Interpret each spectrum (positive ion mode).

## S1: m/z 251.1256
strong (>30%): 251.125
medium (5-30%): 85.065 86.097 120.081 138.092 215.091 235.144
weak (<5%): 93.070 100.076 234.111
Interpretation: By mass alone: 120.081 C8H10N+, 100.076 C5H10NO+, 93.070 C7H9+, 86.097 C5H12N+, 85.065 C5H9O+. Observed at 2.3 min.

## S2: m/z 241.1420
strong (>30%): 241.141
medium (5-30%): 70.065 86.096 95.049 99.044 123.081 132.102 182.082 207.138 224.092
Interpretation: By mass alone: 132.102 C6H14NO2+, 123.081 C8H11O+, 99.044 C5H7O2+, 95.049 C6H7O+, 86.096 C5H12N+, 70.065 C4H8N+. Observed at 2.3 min.

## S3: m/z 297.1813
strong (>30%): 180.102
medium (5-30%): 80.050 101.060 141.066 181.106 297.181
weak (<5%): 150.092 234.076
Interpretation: Likely formula C15H24N2O4 ([M+H]+, ion C15H25N2O4+). This scan alone may not settle the call. Observed at 2.3 min.
Peak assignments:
297.181: C15H25N2O4+ precursor
180.102: C10H14NO2+ (C5H11NO2 lost)
141.066: C6H9N2O2+ (C9H16O2 lost)
101.060: C5H9O2+ (C10H16N2O2 lost)
80.050: C5H6N+

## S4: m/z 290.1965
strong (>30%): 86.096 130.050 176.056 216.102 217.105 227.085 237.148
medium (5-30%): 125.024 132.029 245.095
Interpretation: Ion formula probably C14H28NO5+. Observed at 2.3 min.
Peak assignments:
237.148: C14H21O3+ (2 H2O + NH3 lost)
176.056: C6H10NO5+ (C8H18 lost)
132.029: C4H6NO4+ (C10H22O lost)
130.050: C5H8NO3+ (C9H20O2 lost)
125.024: C6H5O3+ (C8H23NO2 lost)
86.096: C5H12N+

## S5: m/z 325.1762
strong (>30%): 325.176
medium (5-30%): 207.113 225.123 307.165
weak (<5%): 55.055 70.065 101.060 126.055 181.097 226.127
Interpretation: Ion formula probably C16H25N2O5+. Observed at 2.3 min.
Peak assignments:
325.176: C16H25N2O5+ precursor
307.165: C16H23N2O4+ (H2O lost)
225.123: C11H17N2O3+ (C5H8O2 lost)
207.113: C11H15N2O2+ (C5H10O3 lost)
181.097: C9H13N2O2+ (C7H12O3 lost)
126.055: C6H8NO2+ (C10H17NO3 lost)
101.060: C5H9O2+
70.065: C4H8N+
55.055: C4H7+

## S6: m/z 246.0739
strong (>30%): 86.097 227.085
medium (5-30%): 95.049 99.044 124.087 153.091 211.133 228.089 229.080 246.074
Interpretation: The ion is C11H13NNaO4+. This ion alone may not settle the call. Some main peaks are unassigned, so the spectrum may be mixed. Observed at 2.3 min.

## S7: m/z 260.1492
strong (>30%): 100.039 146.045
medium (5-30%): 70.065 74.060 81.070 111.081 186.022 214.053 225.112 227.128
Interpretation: Likely formula C12H21NO5 ([M+H]+, ion C12H22NO5+). Likely class: Carboxylic acids and derivatives. Observed at 2.4 min.
Peak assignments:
225.112: C12H17O4+ (H2O + NH3 lost)
146.045: C5H8NO4+ (C7H14O lost)
111.081: C7H11O+ (C5H11NO4 lost)
100.039: C4H6NO2+ (C8H16O3 lost)
81.070: C6H9+ (C6H13NO5 lost)
74.060: C3H8NO+ (C9H14O4 lost)
70.065: C4H8N+ (C8H14O5 lost)

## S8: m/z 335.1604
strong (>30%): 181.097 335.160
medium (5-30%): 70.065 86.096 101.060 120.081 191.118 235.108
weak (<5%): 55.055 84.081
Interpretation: Ion formula probably C17H23N2O5+. Observed at 2.4 min.
Peak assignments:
335.160: C17H23N2O5+ precursor
235.108: C12H15N2O3+ (C5H8O2 lost)
191.118: C11H15N2O+ (C6H8O4 lost)
181.097: C9H13N2O2+ (C8H10O3 lost)
120.081: C8H10N+
101.060: C5H9O2+
86.096: C5H12N+
84.081: C5H10N+
70.065: C4H8N+
55.055: C4H7+

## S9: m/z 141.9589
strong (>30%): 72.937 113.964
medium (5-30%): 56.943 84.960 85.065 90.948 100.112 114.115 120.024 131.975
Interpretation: Likely inorganic or metal-containing ion. Observed at 2.4 min.

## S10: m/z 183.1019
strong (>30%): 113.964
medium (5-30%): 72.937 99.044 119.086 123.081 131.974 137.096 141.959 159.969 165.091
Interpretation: Likely inorganic or metal-containing ion. Observed at 2.4 min.

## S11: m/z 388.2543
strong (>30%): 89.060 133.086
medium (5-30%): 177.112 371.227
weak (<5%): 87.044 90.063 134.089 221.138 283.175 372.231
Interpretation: [M+NH4]+ of C16H34O9, probably Octaethylene glycol, OCCOCCOCCOCCOCCOCCOCCOCCO. Observed at 2.4 min.
Peak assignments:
371.227: C16H35O9+ (NH3 lost)
177.112: C8H17O4+ (piece *CCOCCOCCOCCO)
133.086: C6H13O3+ (piece *CCOCCOCCO)
89.060: C4H9O2+ (piece *CCOCCO)
87.044: C4H7O2+
Chance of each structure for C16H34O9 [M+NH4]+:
Octaethylene glycol, OCCOCCOCCOCCOCCOCCOCCOCCO, p=0.90
not listed, p=0.10

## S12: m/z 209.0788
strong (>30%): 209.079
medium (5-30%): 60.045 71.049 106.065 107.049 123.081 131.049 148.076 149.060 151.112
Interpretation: By mass alone: 123.081 C8H11O+, 106.065 C7H8N+, 71.049 C4H7O+, 60.045 C2H6NO+. Observed at 2.4 min.

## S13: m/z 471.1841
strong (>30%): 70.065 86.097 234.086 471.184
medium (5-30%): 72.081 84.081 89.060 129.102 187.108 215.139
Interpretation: By mass alone: 129.102 C6H13N2O+, 89.060 C4H9O2+, 86.097 C5H12N+, 84.081 C5H10N+, 72.081 C4H10N+, 70.065 C4H8N+. Candidate ion formulas, none certain: C18H27N6O9+ (score 0.15, explains 100%). Observed at 2.4 min.

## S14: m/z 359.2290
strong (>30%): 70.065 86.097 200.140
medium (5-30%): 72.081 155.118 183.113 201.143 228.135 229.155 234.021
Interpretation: [M+H]+ of C16H30N4O5; a weak lead is Asn-Leu-Ile, CCC(C)C(NC(=O)C(CC(C)C)NC(=O)C(N)CC(N)=O)C(=O)O or something close to it. Likely class: Polypeptides. Observed at 2.5 min.
Peak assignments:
229.155: C11H21N2O3+ (C5H10N2O2 lost)
228.135: C10H18N3O3+ (C6H13NO2 lost)
200.140: C9H18N3O2+ (C7H13NO3 lost)
183.113: C9H15N2O2+ (C7H16N2O3 lost)
155.118: C8H15N2O+
86.097: C5H12N+
72.081: C4H10N+
70.065: C4H8N+

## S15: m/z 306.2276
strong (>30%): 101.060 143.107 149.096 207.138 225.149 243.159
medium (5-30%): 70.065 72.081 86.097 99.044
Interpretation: Ion formula probably C15H32NO5+. Observed at 2.5 min.
Peak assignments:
243.159: C13H23O4+ (C2H9NO lost)
225.149: C13H21O3+ (C2H11NO2 lost)
207.138: C13H19O2+ (C2H13NO3 lost)
149.096: C10H13O+ (C5H19NO4 lost)
143.107: C8H15O2+ (C7H17NO3 lost)
101.060: C5H9O2+
99.044: C5H7O2+

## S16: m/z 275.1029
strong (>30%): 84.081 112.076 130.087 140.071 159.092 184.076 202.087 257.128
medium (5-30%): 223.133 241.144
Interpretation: Candidate ion formulas, none certain: C14H15N2O4+ (score 0.89, explains 80%). If right, neutral C14H14N2O4, [M+H]+. Under C14H15N2O4+: main product ions: 202.087 C12H12NO2+, 184.076 C12H10NO+, 159.092 C10H11N2+, 140.071 C7H10NO2+, 112.076 C6H10NO+, 84.081 C5H10N+. Observed at 2.5 min.

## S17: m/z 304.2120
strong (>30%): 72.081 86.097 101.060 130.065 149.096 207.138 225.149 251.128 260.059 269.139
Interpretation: Ion formula probably C15H30NO5+. Observed at 2.5 min.
Peak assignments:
225.149: C13H21O3+ (C2H9NO2 lost)
207.138: C13H19O2+ (C2H11NO3 lost)
149.096: C10H13O+ (C5H17NO4 lost)
130.065: C9H8N+ (C6H22O5 lost)
101.060: C5H9O2+
86.097: C5H12N+
72.081: C4H10N+

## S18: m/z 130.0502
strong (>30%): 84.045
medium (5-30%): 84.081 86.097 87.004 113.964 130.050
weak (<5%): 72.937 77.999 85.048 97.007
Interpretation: Likely formula C5H7NO3 ([M+H]+, ion C5H8NO3+). Observed at 2.5 min.
Peak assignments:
130.050: C5H8NO3+ precursor
84.045: C4H6NO+ (CH2O2 lost)
Chance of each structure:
Pyroglutamic acid, O=C1CCC(C(=O)O)N1 as [M+H]+, p=0.23
4-hydroxy-2,3-dihydro-1H-pyrrole-2-carboxylic acid, O=C(O)C1CC(O)=CN1 as [M+H]+, p=0.12
glutamic acid, NC(CCC(=O)O)C(=O)O as [M+H-H2O]+, p=0.09
not listed, p=0.56

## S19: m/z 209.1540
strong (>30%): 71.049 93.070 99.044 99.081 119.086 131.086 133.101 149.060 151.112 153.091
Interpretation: Mass differences fit C4H8 to 153.091. By mass alone: 151.112 C10H15O+, 133.101 C10H13+, 119.086 C9H11+, 99.081 C6H11O+, 99.044 C5H7O2+, 93.070 C7H9+, 71.049 C4H7O+. Observed at 2.5 min.

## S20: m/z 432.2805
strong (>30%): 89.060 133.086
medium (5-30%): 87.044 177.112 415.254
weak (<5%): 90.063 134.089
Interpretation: [M+NH4]+ of C18H38O10, probably Nonaethylene glycol, OCCOCCOCCOCCOCCOCCOCCOCCOCCO. Likely class: Organooxygen compounds. Observed at 2.5 min.
Peak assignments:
415.254: C18H39O10+ (NH3 lost)
177.112: C8H17O4+ (piece *CCOCCOCCOCCO)
133.086: C6H13O3+ (piece *CCOCCOCCO)
89.060: C4H9O2+ (piece *CCOCCO)
87.044: C4H7O2+
Chance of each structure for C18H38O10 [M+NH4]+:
Nonaethylene glycol, OCCOCCOCCOCCOCCOCCOCCOCCOCCO, p=0.88
not listed, p=0.12

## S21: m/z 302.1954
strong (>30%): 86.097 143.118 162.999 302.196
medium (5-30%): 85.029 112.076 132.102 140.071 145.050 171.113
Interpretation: Ion formula probably C15H28NO5+. This scan alone may not settle the call. Observed at 2.5 min.

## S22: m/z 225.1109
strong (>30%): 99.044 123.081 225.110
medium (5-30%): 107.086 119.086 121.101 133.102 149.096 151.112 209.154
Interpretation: Ion formula probably C10H18NaO4+. This spectrum alone may not be enough to confirm it. Observed at 2.5 min.
Peak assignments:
225.110: C10H18NaO4+ precursor
151.112: C10H15O+ (H3NaO3 lost)
149.096: C10H13O+ (H5NaO3 lost)
133.102: C10H13+ (H5NaO4 lost)
123.081: C8H11O+ (C2H7NaO3 lost)
121.101: C9H13+ (CH5NaO4 lost)
119.086: C9H11+ (CH7NaO4 lost)
107.086: C8H11+ (C2H7NaO4 lost)
99.044: C5H7O2+ (C5H11NaO2 lost)

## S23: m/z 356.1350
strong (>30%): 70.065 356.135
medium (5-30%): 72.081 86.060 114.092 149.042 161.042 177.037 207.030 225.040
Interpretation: Ion formula probably C17H26NO3S2+. Observed at 2.5 min.
Peak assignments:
356.135: C17H26NO3S2+ precursor
225.040: C11H13OS2+ (C6H13NO2 lost)
207.030: C11H11S2+ (C6H15NO3 lost)
177.037: C10H9OS+ (C7H17NO2S lost)
161.042: C10H9S+ (C7H17NO3S lost)
149.042: C9H9S+
114.092: C6H12NO+
86.060: C4H8NO+
72.081: C4H10N+
70.065: C4H8N+

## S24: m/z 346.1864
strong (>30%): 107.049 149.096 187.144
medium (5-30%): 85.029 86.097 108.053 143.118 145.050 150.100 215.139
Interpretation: [M+NH4]+ of C16H24O7; a weak lead is Rhododendrin, CC(CCc1ccc(O)cc1)OC1OC(CO)C(O)C(O)C1O or something close to it. Likely class: Fatty Acyls. Observed at 2.5 min.
Peak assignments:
149.096: C10H13O+ (C6H15NO6 lost)
145.050: C6H9O4+
107.049: C7H7O+
85.029: C4H5O2+
Chance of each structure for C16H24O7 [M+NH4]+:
Rhododendrin, CC(CCc1ccc(O)cc1)OC1OC(CO)C(O)C(O)C1O, p=0.66
CC(O)CCc1ccc(OC2OC(CO)C(O)C(O)C2O)cc1, p=0.06
not listed, p=0.28

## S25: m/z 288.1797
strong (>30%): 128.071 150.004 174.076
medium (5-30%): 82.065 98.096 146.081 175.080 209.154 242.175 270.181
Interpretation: Likely formula C14H25NO5 ([M+H]+, ion C14H26NO5+). Likely class: Carboxylic acids and derivatives. Observed at 2.5 min.
Peak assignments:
242.175: C13H24NO3+ (CH2O2 lost)
209.154: C13H21O2+ (CH5NO3 lost)
174.076: C7H12NO4+ (C7H14O lost)
146.081: C6H12NO3+ (C8H14O2 lost)
128.071: C6H10NO2+ (C8H16O3 lost)
98.096: C6H12N+ (C8H14O5 lost)
82.065: C5H8N+

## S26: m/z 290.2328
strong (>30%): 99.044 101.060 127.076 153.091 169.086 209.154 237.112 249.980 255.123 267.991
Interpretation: Ion formula probably C15H32NO4+. Observed at 2.5 min.
Peak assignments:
209.154: C13H21O2+ (C2H11NO2 lost)
153.091: C9H13O2+ (C6H19NO2 lost)
127.076: C7H11O2+ (C8H21NO2 lost)
101.060: C5H9O2+ (C10H23NO2 lost)
99.044: C5H7O2+ (C10H25NO2 lost)

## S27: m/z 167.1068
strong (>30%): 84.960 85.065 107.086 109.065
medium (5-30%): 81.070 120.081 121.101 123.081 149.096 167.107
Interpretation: Mass differences fit H2O to 149.096, CH2O2 to 121.101, C2H4O2 to 107.086. By mass alone: 149.096 C10H13O+, 123.081 C8H11O+, 121.101 C9H13+, 120.081 C8H10N+, 109.065 C7H9O+, 107.086 C8H11+, 85.065 C5H9O+, 81.070 C6H9+. Observed at 2.6 min.

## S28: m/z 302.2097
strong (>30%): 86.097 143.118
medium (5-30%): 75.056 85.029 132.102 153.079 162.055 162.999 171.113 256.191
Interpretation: By mass alone: 132.102 C6H14NO2+, 86.097 C5H12N+, 85.029 C4H5O2+, 75.056 C2H7N2O+. Observed at 2.6 min.

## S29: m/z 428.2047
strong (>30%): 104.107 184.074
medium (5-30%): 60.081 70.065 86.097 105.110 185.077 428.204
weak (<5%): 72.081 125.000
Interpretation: Likely the lipid LPC 9:1;O2 (C17H34NO9P, [M+H]+). Observed at 2.6 min.
Peak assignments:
428.204: C17H35NO9P+ precursor
184.074: C5H15NO4P+
125.000: C2H6O4P+
104.107: C5H14NO+
86.097: C5H12N+
72.081: C4H10N+
70.065: C4H8N+
60.081: C3H10N+

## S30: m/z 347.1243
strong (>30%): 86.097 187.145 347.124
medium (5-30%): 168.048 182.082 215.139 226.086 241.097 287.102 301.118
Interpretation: Ion formula probably C17H19N2O6+. Observed at 2.6 min.
Peak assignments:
347.124: C17H19N2O6+ precursor
301.118: C16H17N2O4+ (CH2O2 lost)
287.102: C15H15N2O4+ (C2H4O2 lost)
241.097: C14H13N2O2+ (C3H6O4 lost)
226.086: C14H12NO2+ (C3H7NO4 lost)
182.082: C9H12NO3+ (C8H7NO3 lost)
86.097: C5H12N+
